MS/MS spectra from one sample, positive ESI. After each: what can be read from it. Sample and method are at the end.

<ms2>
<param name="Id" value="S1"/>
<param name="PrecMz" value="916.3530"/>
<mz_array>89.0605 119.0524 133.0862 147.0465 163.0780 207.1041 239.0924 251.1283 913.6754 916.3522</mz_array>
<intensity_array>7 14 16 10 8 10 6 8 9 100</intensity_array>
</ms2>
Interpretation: Low-mass fragments fit 89.0605 C4H9O2+. Possible markers: 89.0605 (polyethylene glycol unit). Eluted at 9.8 min.

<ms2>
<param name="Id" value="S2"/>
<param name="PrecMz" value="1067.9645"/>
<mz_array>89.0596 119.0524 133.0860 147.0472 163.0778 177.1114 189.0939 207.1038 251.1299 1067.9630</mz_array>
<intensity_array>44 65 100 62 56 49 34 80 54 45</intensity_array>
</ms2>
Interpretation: Low-mass fragments fit 89.0596 C4H9O2+. Possible markers: 89.0596 (polyethylene glycol unit). Eluted at 9.8 min.

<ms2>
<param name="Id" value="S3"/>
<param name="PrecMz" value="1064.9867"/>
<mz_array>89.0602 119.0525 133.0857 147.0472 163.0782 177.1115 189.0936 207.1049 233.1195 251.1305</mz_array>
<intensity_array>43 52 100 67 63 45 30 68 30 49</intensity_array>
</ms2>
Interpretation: Low-mass fragments fit 89.0602 C4H9O2+. Possible markers: 89.0602 (polyethylene glycol unit). Eluted at 9.8 min.

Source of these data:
Source: Homo sapiens
Instrument: maXis
Sample metadata: extract: methanol 100%; side: Left; material: face skin swab; method: reverse phase C18, ESI positive, maXis Impact HD; time: lab visit; clinical group: transplant recipients, chronic illness; treatment: immunosuppressant therapy after organ transplant
Dataset: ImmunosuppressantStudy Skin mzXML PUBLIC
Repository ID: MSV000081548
